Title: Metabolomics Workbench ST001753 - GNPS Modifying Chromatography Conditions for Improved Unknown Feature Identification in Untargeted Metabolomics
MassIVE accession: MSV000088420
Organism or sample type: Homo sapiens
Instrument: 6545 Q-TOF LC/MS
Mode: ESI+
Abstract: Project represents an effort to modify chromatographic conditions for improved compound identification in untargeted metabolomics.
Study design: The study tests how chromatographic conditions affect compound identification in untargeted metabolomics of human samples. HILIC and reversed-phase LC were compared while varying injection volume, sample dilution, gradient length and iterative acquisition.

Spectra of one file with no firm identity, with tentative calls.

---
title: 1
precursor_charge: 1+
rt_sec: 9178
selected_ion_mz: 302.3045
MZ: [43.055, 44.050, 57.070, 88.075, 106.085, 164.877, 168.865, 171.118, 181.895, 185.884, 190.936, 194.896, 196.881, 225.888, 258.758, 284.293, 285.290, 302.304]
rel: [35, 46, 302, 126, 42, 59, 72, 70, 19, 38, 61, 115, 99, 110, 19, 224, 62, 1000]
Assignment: The ion is C18H40NO2+.
Peak formulas, by exact mass: 302.304 C18H40NO2+ (precursor); 284.293 C18H38NO+ (loss of H2O); 106.085 C4H12NO2+; 88.075 C4H10NO+; 57.070 C4H9+; 44.050 C2H6N+; 43.055 C3H7+

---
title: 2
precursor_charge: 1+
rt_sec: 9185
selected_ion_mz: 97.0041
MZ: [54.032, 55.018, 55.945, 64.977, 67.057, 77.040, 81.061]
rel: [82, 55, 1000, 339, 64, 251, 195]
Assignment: Likely inorganic or metal-containing ion. A better scan would help confirm this.

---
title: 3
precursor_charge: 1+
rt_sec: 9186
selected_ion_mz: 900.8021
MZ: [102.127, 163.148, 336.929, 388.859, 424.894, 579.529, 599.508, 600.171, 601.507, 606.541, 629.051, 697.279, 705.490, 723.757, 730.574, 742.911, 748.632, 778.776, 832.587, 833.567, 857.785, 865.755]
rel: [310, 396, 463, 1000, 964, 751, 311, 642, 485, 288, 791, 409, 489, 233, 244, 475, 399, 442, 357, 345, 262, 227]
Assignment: Best ion formula, uncertain: C57H106NO6+.

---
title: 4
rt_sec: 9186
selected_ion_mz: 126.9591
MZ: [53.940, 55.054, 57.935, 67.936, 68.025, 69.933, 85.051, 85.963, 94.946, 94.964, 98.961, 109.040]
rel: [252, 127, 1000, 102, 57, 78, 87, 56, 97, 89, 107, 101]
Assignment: Likely inorganic or metal-containing ion.

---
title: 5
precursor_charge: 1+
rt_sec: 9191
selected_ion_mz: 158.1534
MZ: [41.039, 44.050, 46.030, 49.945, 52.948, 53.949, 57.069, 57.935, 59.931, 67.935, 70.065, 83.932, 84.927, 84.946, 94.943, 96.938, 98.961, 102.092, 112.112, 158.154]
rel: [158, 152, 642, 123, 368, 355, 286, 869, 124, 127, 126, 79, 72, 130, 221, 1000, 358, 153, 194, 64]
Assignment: Best ion formula, uncertain: C9H20NO+. The call may need more than this one scan. Some main peaks are unassigned, so the spectrum may be mixed.

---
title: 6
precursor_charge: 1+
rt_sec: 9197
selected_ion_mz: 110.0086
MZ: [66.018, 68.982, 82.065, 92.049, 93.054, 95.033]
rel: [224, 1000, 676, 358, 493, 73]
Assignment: Neutral losses: CO2 to 66.018.

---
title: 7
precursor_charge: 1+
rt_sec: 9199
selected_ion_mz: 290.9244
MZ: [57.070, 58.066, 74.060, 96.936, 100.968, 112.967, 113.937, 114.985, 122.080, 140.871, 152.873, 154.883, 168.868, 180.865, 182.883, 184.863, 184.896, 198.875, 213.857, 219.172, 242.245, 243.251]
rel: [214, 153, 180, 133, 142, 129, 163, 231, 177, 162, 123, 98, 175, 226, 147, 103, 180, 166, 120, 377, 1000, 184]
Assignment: Small ions: 74.060 C3H8NO+, 58.066 C3H8N+, 57.070 C4H9+.

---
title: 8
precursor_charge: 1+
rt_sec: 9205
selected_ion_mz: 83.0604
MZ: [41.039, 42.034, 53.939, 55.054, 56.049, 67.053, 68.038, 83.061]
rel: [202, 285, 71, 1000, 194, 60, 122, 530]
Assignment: Likely formula C4H6N2 ([M+H]+, ion C4H7N2+).

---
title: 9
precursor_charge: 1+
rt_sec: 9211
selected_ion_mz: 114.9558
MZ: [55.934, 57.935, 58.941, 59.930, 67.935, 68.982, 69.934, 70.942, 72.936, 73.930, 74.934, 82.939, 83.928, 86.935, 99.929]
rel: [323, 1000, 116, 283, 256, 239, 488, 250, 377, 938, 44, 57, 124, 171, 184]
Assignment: Likely inorganic or metal-containing ion.

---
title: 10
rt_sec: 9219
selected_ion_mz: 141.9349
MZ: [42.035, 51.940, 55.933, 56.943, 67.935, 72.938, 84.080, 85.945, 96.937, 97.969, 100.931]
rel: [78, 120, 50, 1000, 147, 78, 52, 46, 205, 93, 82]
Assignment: Likely inorganic or metal-containing ion.

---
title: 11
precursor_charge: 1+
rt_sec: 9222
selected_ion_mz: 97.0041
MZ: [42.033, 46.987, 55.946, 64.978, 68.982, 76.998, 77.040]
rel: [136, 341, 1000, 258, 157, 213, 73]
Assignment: Likely inorganic or metal-containing ion.

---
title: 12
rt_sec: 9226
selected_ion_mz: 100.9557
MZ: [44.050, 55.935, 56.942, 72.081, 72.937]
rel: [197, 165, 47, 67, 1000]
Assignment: Neutral losses: CH3NO to 55.935.

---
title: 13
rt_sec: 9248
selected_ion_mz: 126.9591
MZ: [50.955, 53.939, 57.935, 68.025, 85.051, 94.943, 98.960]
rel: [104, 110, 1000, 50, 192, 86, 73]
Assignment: Likely inorganic or metal-containing ion.

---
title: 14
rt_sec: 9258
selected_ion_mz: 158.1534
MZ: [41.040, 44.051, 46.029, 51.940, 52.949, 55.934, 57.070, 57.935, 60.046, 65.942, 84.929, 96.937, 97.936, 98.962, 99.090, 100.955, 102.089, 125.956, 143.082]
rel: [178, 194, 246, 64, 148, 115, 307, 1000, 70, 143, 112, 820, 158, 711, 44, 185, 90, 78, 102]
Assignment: Best ion formula, uncertain: C9H20NO+. The call may need more than this one scan. Some main peaks are unassigned, so the spectrum may be mixed.

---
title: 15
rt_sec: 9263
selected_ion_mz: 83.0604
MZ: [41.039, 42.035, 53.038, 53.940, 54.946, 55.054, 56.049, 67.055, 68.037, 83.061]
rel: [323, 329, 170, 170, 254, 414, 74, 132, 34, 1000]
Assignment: The ion is C4H7N2+.

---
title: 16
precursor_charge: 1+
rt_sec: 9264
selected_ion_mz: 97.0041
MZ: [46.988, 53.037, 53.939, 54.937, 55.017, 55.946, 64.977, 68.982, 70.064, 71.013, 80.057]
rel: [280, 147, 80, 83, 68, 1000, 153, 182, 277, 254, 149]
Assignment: Likely inorganic or metal-containing ion.

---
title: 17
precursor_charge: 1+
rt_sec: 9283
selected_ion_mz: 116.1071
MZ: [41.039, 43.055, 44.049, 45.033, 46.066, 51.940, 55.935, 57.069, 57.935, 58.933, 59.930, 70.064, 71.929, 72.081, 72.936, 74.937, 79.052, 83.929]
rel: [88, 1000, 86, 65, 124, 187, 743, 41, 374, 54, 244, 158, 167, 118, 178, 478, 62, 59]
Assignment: The ion is C6H14NO+. Some main peaks are unassigned, so the spectrum may be mixed.

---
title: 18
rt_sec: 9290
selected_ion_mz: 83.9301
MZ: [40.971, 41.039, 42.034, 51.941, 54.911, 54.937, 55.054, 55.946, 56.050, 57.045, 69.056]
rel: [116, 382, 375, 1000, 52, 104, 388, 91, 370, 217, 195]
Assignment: Unknown.

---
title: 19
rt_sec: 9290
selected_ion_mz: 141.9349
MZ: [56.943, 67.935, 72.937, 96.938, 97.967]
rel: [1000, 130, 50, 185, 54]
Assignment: Likely inorganic or metal-containing ion.

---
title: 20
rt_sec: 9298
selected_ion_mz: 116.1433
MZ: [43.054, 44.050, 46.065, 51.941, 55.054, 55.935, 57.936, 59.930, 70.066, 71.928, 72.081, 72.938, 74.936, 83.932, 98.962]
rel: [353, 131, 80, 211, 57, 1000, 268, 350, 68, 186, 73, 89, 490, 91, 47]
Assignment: Likely formula C7H17N ([M+H]+, ion C7H18N+). Some main peaks are unassigned, so the spectrum may be mixed.

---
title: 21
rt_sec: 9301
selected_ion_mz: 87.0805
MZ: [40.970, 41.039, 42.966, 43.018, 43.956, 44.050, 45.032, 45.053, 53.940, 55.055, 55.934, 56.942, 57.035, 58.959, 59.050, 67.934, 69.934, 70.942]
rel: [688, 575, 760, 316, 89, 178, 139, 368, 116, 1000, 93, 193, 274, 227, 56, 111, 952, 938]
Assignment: The ion is C5H11O+. A better scan would help confirm this. Some main peaks are unassigned, so the spectrum may be mixed.

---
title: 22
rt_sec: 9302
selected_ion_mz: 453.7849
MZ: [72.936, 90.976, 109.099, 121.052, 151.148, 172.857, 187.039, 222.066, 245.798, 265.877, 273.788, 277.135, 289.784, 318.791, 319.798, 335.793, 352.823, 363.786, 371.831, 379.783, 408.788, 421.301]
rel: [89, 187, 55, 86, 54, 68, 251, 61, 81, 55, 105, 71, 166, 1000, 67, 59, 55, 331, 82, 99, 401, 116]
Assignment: Likely inorganic or metal-containing ion.
